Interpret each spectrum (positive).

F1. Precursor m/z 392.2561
86.0973 39 C5H12N+
87.1006 6
110.0728 6
120.0819 9 C8H10N+
130.0659 26 C9H8N+
132.0819 29 C9H10N+
144.0817 22 C10H10N+
146.0598 9 C9H8NO+
159.0926 100 C10H11N2+
160.0949 13
170.0610 29 C11H8NO+
171.0652 7
188.0707 11 C11H10NO2+
199.1827 15 C11H23N2O+ (C10H11NO3 lost)
217.0975 7 C12H13N2O2+ (C9H21NO2 lost)
243.0765 6
245.0908 25
246.0970 7
ID: Tentatively Phe-Leu-Ile, CCC(C)C(NC(=O)C(CC(C)C)NC(=O)C(N)Cc1ccccc1)C(=O)O or a related isomer (C21H33N3O4, [M+H]+). A better scan would help confirm this. Elutes at 3.5 min.

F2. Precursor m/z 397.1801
148.0768 13 C9H10NO+
176.1079 15 C11H14NO+
188.1072 4 C12H14NO+
192.1393 18 C12H18NO+
216.1393 17 C14H18NO+ (C5H11NO4S lost)
234.1499 100 C14H20NO2+ (C5H9NO3S lost)
235.1532 17
ID: Tentative composition C19H29N2O5S+. Elutes at 3.6 min.

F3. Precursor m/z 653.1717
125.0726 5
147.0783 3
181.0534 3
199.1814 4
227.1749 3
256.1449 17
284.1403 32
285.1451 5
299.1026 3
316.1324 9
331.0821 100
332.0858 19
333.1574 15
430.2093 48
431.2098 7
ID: The ion is C29H33O17+. Elutes at 3.6 min.

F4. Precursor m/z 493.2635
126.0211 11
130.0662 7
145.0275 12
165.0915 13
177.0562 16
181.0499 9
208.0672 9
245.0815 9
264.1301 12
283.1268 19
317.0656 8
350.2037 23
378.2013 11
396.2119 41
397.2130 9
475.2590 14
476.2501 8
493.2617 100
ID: Fragments with one fitting formula: 130.0662 C9H8N+. Formula: undetermined. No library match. Elutes at 3.7 min.

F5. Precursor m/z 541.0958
271.0609 24 C15H11O5+
272.0643 4
293.0429 100 C15H10NaO5+
294.0467 19
309.0087 5
327.0188 4 C7H12NaO13+
345.0307 3
455.0963 13 C21H20NaO10+ (C3H2O3 lost)
456.1001 4
497.1061 5 C23H22NaO11+ (CO2 lost)
541.0953 27 C24H22NaO13+ (precursor)
ID: [M+Na]+ of C24H22O13; probably Malonylgenistin, O=C(O)CC(=O)OCC1OC(Oc2cc(O)c3c(=O)c(-c4ccc(O)cc4)coc3c2)C(O)C(O)C1O or a near isomer. Elutes at 3.7 min.
Structure candidates for C24H22O13 [M+Na]+, most likely first: Malonylgenistin, O=C(O)CC(=O)OCC1OC(Oc2cc(O)c3c(=O)c(-c4ccc(O)cc4)coc3c2)C(O)C(O)C1O (23%); O=C(O)CC(=O)OCC1OC(Oc2cc(O)c3c(=O)cc(-c4ccc(O)cc4)oc3c2)C(O)C(O)C1O (16%); none of these (61%)

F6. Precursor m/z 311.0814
92.0502 14 C6H6N+ (*c1ccc(N)cc1)
108.0453 30 C6H6NO+
127.0503 4
154.0617 9 C6H8N3O2+ (*Nc1cc(OC)nc(OC)n1)
155.0702 7 C8H11O3+ (C4H4N4OS lost)
156.0123 44 C6H6NO2S+ (*S(=O)(=O)c1ccc(N)cc1)
156.0776 100 C6H10N3O2+ (*Nc1cc(OC)nc(OC)n1)
157.0146 3
157.0805 7
173.0592 8
218.0234 12 C6H8N3O4S+ (*S(=O)(=O)Nc1cc(OC)nc(OC)n1)
230.0800 7
245.1043 13 C12H13N4O2+ (H2O2S lost)
311.0807 23 C12H15N4O4S+ (precursor)
ID: Likely Sulfadimethoxine, COc1cc(NS(=O)(=O)c2ccc(N)cc2)nc(OC)n1 (C12H14N4O4S, [M+H]+). Elutes at 3.8 min.
Structure candidates for C12H14N4O4S [M+H]+, most likely first: Sulfadimethoxine, COc1cc(NS(=O)(=O)c2ccc(N)cc2)nc(OC)n1 (79%); sulphamoprine, COc1cc(OC)nc(NS(=O)(=O)c2ccc(N)cc2)n1 (9%); Sulfadoxine, COc1ncnc(NS(=O)(=O)c2ccc(N)cc2)c1OC (5%); none of these (7%)

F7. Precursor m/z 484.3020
110.0715 24 C5H8N3+
116.0717 10 C5H10NO2+
120.0817 26 C8H10N+
156.0773 24 C6H10N3O2+
229.1579 11 C14H19N3+•
233.1652 27 C14H21N2O+
261.1594 10
293.2121 6 C18H29O3+ (C6H13N3O4 lost)
420.2886 28 C23H38N3O4+ (CH2O2 + H2O lost)
421.2893 11
422.2961 6
438.2966 23 C23H40N3O5+ (CH2O2 lost)
439.3016 5
440.3096 5
466.2919 32 C24H40N3O6+ (H2O lost)
467.2957 11
482.2826 9
484.3035 100 C24H42N3O7+ (precursor)
ID: Tentative composition C24H42N3O7+. A better scan would help confirm this. Elutes at 3.8 min.

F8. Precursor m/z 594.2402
126.0227 40 C2H8NO3S+
199.1494 8 C15H19+
208.0646 32 C7H14NO4S+
227.1438 18 C16H19O+
229.1558 21
253.1604 11 C18H21O+
317.2262 16 C24H29+
335.2379 96 C24H31O+
336.2407 27
337.2524 13 C24H33O+
353.2476 27 C24H33O2+
354.2513 9
460.2508 66 C23H40O7S+•
461.2552 23
462.2668 20
478.2621 100
479.2646 36
480.2726 17 C26H40O8+•
ID: Likely formula C26H43NO10S2 ([M+H]+, ion C26H44NO10S2+). Elutes at 3.8 min.
Structure candidates for C26H43NO10S2 [M+H]+, most likely first: CC(CCC(=O)NCCS(=O)(=O)O)C1CCC2C3C(=O)CC4CC(OS(=O)(=O)O)CCC4(C)C3CC(O)C12C (in silico) (4%); CC(CCC(=O)NCCS(=O)(=O)O)C1CCC2C3C(OS(=O)(=O)O)CC4CC(=O)CCC4(C)C3CC(O)C12C (in silico) (3%); CC(CCC(=O)NCCS(=O)(=O)O)C1CCC2C3C(O)CC4CC(=O)CCC4(C)C3CC(OS(=O)(=O)O)C12C (in silico) (3%); none of these (90%)

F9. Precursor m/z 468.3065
86.0979 9
95.0619 5
110.0715 47 C5H8N3+
145.1019 4 C11H13+
156.0774 100 C6H10N3O2+
157.0807 6
174.0904 5
177.0572 5
184.0771 7 C12H10NO+
199.1821 7 C11H23N2O+
227.1756 6 C12H23N2O2+
245.1876 5 C12H25N2O3+
420.2884 19 C23H38N3O4+ (CH4O2 lost)
422.3010 15 C23H40N3O4+ (CH2O2 lost)
423.2992 6
448.2797 5
466.2907 34
468.3062 65 C24H42N3O6+ (precursor)
ID: Likely formula C24H41N3O6 ([M+H]+, ion C24H42N3O6+). A better scan would help confirm this. Elutes at 3.8 min.

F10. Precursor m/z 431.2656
86.0964 9 C5H12N+
130.0650 35 C9H8N+
132.0832 19
141.1013 9
143.1157 11
144.0812 23 C10H10N+
159.0924 100 C10H11N2+
160.0952 14
170.0609 39 C11H8NO+
187.0865 55 C11H11N2O+
188.0923 8
198.1291 11 C14H16N+
200.1419 21
210.1301 10 C15H16N+
227.1557 19 C15H19N2+
255.1492 34 C16H19N2O+ (C7H16N2O3 lost)
272.1777 56 C16H22N3O+ (C7H13NO3 lost)
273.1797 9
ID: Tentatively CCC(C)C(NC(=O)C(N)Cc1c[nH]c2ccccc12)C(=O)NC(CC(C)C)C(=O)O or a related isomer (C23H34N4O4, [M+H]+). Elutes at 3.9 min.
Structure candidates for C23H34N4O4 [M+H]+, most likely first: CCC(C)C(NC(=O)C(N)Cc1c[nH]c2ccccc12)C(=O)NC(CC(C)C)C(=O)O (13%); CCC(C)C(NC(=O)C(CC(C)C)NC(=O)C(N)Cc1c[nH]c2ccccc12)C(=O)O (11%); CCC(C)C(NC(=O)C(NC(=O)C(N)Cc1c[nH]c2ccccc12)C(C)CC)C(=O)O (9%); CC(C)CC(NC(=O)C(CC(C)C)NC(=O)C(N)Cc1c[nH]c2ccccc12)C(=O)O (9%); none of these (58%)

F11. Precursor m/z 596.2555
126.0227 17 C2H8NO3S+
159.1177 5 C12H15+
199.1494 6 C15H19+
208.0647 14 C7H14NO4S+
209.1335 7 C16H17+
211.1486 3
213.1651 6 C16H21+
227.1439 14 C16H19O+
227.1804 6 C17H23+
241.1957 5 C18H25+
319.2427 18 C24H31+
320.2462 6
337.2533 52 C24H33O+
338.2562 15
462.2673 100
463.2702 32
464.2686 8
480.2775 7
ID: Tentatively 3-Sulfocholyltaurine, CC(CCC(=O)NCCS(=O)(=O)O)C1CCC2C3C(O)CC4CC(OS(=O)(=O)O)CCC4(C)C3CC(O)C12C or a related isomer (C26H45NO10S2, [M+H]+). Elutes at 3.9 min.
Structure candidates for C26H45NO10S2 [M+H]+, most likely first: 3-Sulfocholyltaurine, CC(CCC(=O)NCCS(=O)(=O)O)C1CCC2C3C(O)CC4CC(OS(=O)(=O)O)CCC4(C)C3CC(O)C12C (40%); CC(CCC(=O)NCCS(=O)(=O)O)C1CCC2C3C(OS(=O)(=O)O)CC4CC(O)CCC4(C)C3CC(O)C12C (13%); CC(CCC(=O)NCCS(=O)(=O)O)C1CCC2C3C(OS(=O)(=O)O)C(O)C4CC(O)CCC4(C)C3CCC12C (6%); none of these (41%)

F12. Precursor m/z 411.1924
117.0341 7 C8H5O+
119.0499 5 C8H7O+ (*C=Cc1ccc(O)cc1)
145.0292 43 C9H5O2+
146.0328 5
147.0446 44 C9H7O2+ coumaroyl acylium
148.0482 5
149.0617 5
177.0554 100 C10H9O3+ feruloyl acylium
178.0594 12
218.1184 4
235.1442 9 C13H19N2O2+ (*NCCCCNC(=O)C=Cc1ccc(O)cc1)
265.1548 7 C14H21N2O3+ (C9H6O2 lost)
ID: Likely COc1cc(C=CC(=O)NCCCCNC(=O)C=Cc2ccc(O)cc2)ccc1O (C23H26N2O5, [M+H]+). Elutes at 4.0 min.
Structure candidates for C23H26N2O5 [M+H]+, most likely first: COc1cc(C=CC(=O)NCCCCNC(=O)C=Cc2ccc(O)cc2)ccc1O (72%); Coumaroyl feruloylputrescine, COc1cc(C=CC(=O)N(CCCCN)C(=O)C=Cc2ccc(O)cc2)ccc1O (4%); none of these (24%)

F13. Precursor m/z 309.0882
180.0800 4
205.0756 5
206.0849 22 C14H10N2+•
207.0904 8
234.0798 4
235.0880 7 C15H11N2O+ (C2H2O3 lost)
263.0816 100 C16H11N2O2+ (CH2O2 lost)
264.0854 19
281.0916 7
291.0771 4
ID: Likely Flazin, O=C(O)c1cc2c([nH]c3ccccc32)c(-c2ccc(CO)o2)n1 (C17H12N2O4, [M+H]+). Class: Harmala alkaloids. Elutes at 4.0 min.
Structure candidates for C17H12N2O4 [M+H]+, most likely first: Flazin, O=C(O)c1cc2c([nH]c3ccccc32)c(-c2ccc(CO)o2)n1 (81%); none of these (19%)

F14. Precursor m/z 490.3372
85.0295 9 C4H5O2+
109.1028 3
120.0821 3 C8H10N+
121.1025 3 C9H13+
133.1024 3 C10H13+
144.1027 5 C7H14NO2+
147.1176 3 C11H15+
155.1069 3 C9H15O2+
185.1184 3 C10H17O3+
229.1964 3 C17H25+
247.2075 4 C17H27O+
265.2166 7 C17H29O2+
275.2011 11
293.2117 23
294.2158 5
359.2234 3 C22H31O4+ (C3H17NO4 lost)
377.2319 3 C22H33O5+ (C3H15NO3 lost)
490.3366 100 C25H48NO8+ (precursor)
ID: Tentative composition C25H48NO8+. Elutes at 4.0 min.

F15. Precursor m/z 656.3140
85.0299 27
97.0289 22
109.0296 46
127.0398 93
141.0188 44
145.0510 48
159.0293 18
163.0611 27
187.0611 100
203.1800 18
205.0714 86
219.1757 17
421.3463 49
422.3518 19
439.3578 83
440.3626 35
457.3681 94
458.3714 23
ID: Fragments with one fitting formula: 127.0398 C6H7O3+, 109.0296 C6H5O2+. Formula: undetermined. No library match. Elutes at 4.1 min.

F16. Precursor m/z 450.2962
81.0706 5 C6H9+
95.0620 5
109.1019 5 C8H13+
110.0712 56 C5H8N3+
111.0760 8
112.0887 5
119.0853 5 C9H11+
136.0632 5
147.1182 6 C11H15+
156.0784 65 C6H10N3O2+
193.1212 5
211.1332 6 C12H19O3+
293.2134 8 C18H29O3+ (C6H11N3O2 lost)
404.2913 50 C23H38N3O3+ (CH2O2 lost)
405.2964 13
406.2953 6
448.2909 13
450.2961 100
ID: Tentative composition C24H40N3O5+. Class: Carboxylic acids and derivatives. Elutes at 4.1 min.

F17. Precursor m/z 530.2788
126.0228 24 C2H8NO3S+
147.1182 4
159.1177 4 C12H15+
208.0661 4 C7H14NO4S+
305.2239 4
323.2376 8 C23H31O+
341.2471 3
351.2330 5 C24H31O2+ (C2H13NO6S lost)
369.2437 3
387.2539 100 C24H35O4+ (C2H9NO4S lost)
388.2568 32
389.2602 5
512.2672 18 C26H42NO7S+ (H2O lost)
513.2716 7
ID: Tentative composition C26H44NO8S+. Elutes at 4.2 min.

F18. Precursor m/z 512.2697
95.0874 7
126.0231 49 C2H8NO3S+
147.1180 9 C11H15+
159.1171 8 C12H15+
185.1331 7 C14H17+
199.1499 8 C15H19+
208.0651 9 C7H14NO4S+
323.2357 9
333.2209 9 C24H29O+ (C2H13NO6S lost)
351.2331 8 C24H31O2+ (C2H11NO5S lost)
353.2490 8 C24H33O2+ (C2H9NO5S lost)
369.2456 6
387.2544 100 C24H35O4+ (C2H7NO3S lost)
388.2578 28
397.1853 10 C24H29O3S+ (C2H13NO4 lost)
478.2634 7
510.2659 36
512.2709 11
ID: Likely formula C26H41NO7S ([M+H]+, ion C26H42NO7S+). Class: Steroids and steroid derivatives. Elutes at 4.2 min.

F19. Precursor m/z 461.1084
84.0457 4
130.0505 12
148.0611 5
167.0353 6 C8H7O4+
277.2171 4
285.0768 100 C16H13O5+ (C6H8O6 lost)
286.0808 21
287.0907 15
ID: Likely formula C22H20O11 ([M+H]+, ion C22H21O11+). Elutes at 4.2 min.
Structure candidates for C22H20O11 [M+H]+, most likely first: Oroxyloside, COc1c(OC2OC(C(=O)O)C(O)C(O)C2O)cc2oc(-c3ccccc3)cc(=O)c2c1O (30%); Acacetin 7-O-glucuronide, COc1ccc(-c2cc(=O)c3c(O)cc(OC4OC(C(=O)O)C(O)C(O)C4O)cc3o2)cc1 (7%); Wogonoside, COc1c(OC2OC(C(=O)O)C(O)C(O)C2O)cc(O)c2c(=O)cc(-c3ccccc3)oc12 (4%); none of these (59%)

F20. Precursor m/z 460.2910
84.0449 42 C4H6NO+
86.0975 9 C5H12N+
102.0547 32 C4H8NO2+
119.0864 9 C9H11+
130.0509 100 C5H8NO3+
131.0574 9
148.0619 95 C5H10NO4+
149.0655 14
149.1351 12
157.1036 11
161.1322 15
167.0353 17 C8H7O4+
213.1644 9 C16H21+
277.2205 16
285.0743 88
286.0833 16
287.0855 12
295.2299 9 C18H31O3+ (C5H11NO5 lost)
ID: Likely formula C23H41NO8 ([M+H]+, ion C23H42NO8+). Elutes at 4.2 min.
Structure candidates for C23H41NO8 [M+H]+, most likely first: O=C(O)CCCCCCCC(O)CCCCCCCCC(=O)NC(CCC(=O)O)C(=O)O (in silico) (13%); none of these (87%)

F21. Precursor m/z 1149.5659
109.0290 8 C6H5O2+
127.0389 15 C6H7O3+
141.0188 13 C6H5O4+
145.0513 16
163.0601 14 C6H11O5+
169.0502 11 C8H9O4+
187.0607 40 C8H11O5+
205.0716 100 C8H13O6+
206.0735 9
241.0716 9 C11H13O6+
247.0810 10 C10H15O7+
319.1022 7 C13H19O9+
337.1153 9 C13H21O10+
421.3488 30 C30H45O+
422.3520 11
439.3571 50 C30H47O2+
440.3605 16
457.3683 26 C30H49O3+
ID: Tentatively CC(=O)OC1C(OC2OC(C)C(O)C(O)C2O)C(C)(C)CC2C3=CCC4C5(C)CCC(OC6OC(C(=O)O)C(O)C(OC7OC(CO)C(O)C7O)C6OC6OC(CO)C(O)C(O)C6O)C(C)(C)C5CCC4(C)C3(C)CC(O)C21CO or a related isomer (C55H88O25, [M+H]+). Elutes at 4.3 min.

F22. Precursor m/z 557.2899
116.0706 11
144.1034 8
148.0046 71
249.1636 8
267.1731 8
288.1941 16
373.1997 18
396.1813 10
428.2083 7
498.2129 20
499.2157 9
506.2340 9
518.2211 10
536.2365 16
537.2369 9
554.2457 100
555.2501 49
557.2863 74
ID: Tentative composition C25H46N2NaO8S+. This ion alone may not settle the call. Elutes at 4.4 min.

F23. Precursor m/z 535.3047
126.0229 9 C2H8NO3S+
147.1177 6 C11H15+
148.0048 37
249.1857 9 C16H25O2+
285.0768 100
286.0805 18
337.2559 8
359.2263 6 C19H35O4S+ (C6H12N2O4 lost)
395.2575 13
409.3030 6
410.2885 22
411.2974 6
413.2661 13 C21H37N2O6+ (C4H10O2S lost)
462.2728 10
484.2511 19 C25H40O7S+•
502.2642 9
520.2653 9
535.3050 31
ID: Tentative composition C25H47N2O8S+. A better scan would help confirm this. Elutes at 4.4 min.
Structure candidates for C25H46N2O8S [M+H]+, most likely first: C[N+](C)(C)CC(CC(=O)[O-])OC(=O)CCCCCCCC=CCCCCCC(=O)NCCS(=O)(=O)O (in silico) (13%); none of these (87%)

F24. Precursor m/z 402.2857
81.0708 11 C6H9+
85.0295 9 C4H5O2+
85.1018 4 C6H13+
93.0716 6
95.0864 23 C7H11+
107.0860 6 C8H11+
121.1022 18 C9H13+
137.1331 24 C10H17+
144.1031 13 C7H14NO2+
155.1445 46 C10H19O+
156.1476 5
163.1493 34 C12H19+
164.1534 6
181.1598 12 C12H21O+
199.1711 11 C12H23O2+
241.1805 11 C14H25O3+ (C7H15NO3 lost)
325.2024 9 C18H29O5+ (C3H11NO lost)
402.2859 100 C21H40NO6+ (precursor)
ID: Likely formula C21H39NO6 ([M+H]+, ion C21H40NO6+). Elutes at 4.5 min.

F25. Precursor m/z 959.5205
129.0557 18 C6H9O3+
141.0191 17 C6H5O4+
147.0662 23 C6H11O4+
149.1336 12 C11H17+
159.0286 12
189.1649 18 C14H21+
203.1805 10 C15H23+
205.1592 19 C14H21O+
207.1752 20 C14H23O+
233.1905 18 C16H25O+
421.3478 62 C30H45O+
422.3502 17
439.3583 100 C30H47O2+
440.3605 33
457.3673 73 C30H49O3+
458.3707 24
597.3784 11 C36H53O7+
615.3893 13 C36H55O8+
ID: Tentatively CC1OC(OC2C(OC3C(OC4CCC5(C)C(CCC6(C)C5CC=C5C7CC(C)(CO)CC(O)C7(C)CCC56C)C4(C)CO)OC(C(=O)O)C(O)C3O)OC(CO)C(O)C2O)C(O)C(O)C1O or a related isomer (C48H78O19, [M+H]+). Elutes at 4.5 min.
Structure candidates for C48H78O19 [M+H]+, most likely first: CC1OC(OC2C(OC3C(OC4CCC5(C)C(CCC6(C)C5CC=C5C7CC(C)(CO)CC(O)C7(C)CCC56C)C4(C)CO)OC(C(=O)O)C(O)C3O)OC(CO)C(O)C2O)C(O)C(O)C1O (26%); soyasaponin A3, CC1OC(OC2C(OC3C(OC4CCC5(C)C(CCC6(C)C5CC=C5C7CC(C)(C)C(O)C(O)C7(C)CCC56C)C4(C)CO)OC(C(=O)O)C(O)C3O)OC(CO)C(O)C2O)C(O)C(O)C1O (11%); CC1OC(OC2C(OC3C(OC4CCC5(C)C(CCC6(C)C5CC=C5C7CC(C)(CO)C(C)C(O)C7(C)CCC56C)C4CO)OC(C(=O)O)C(O)C3O)OC(CO)C(O)C2O)C(O)C(O)C1O (5%); none of these (58%)

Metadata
Source: Mus musculus
Acquired on: maXis
Extract: 50% methanol
Time: day 0
Health: healthy
Sex: male
Treatment: Salmonella infection
Material: feces
Method: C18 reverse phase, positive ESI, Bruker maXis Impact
Dataset: SEED - Mouse Fecal Samples
Accession: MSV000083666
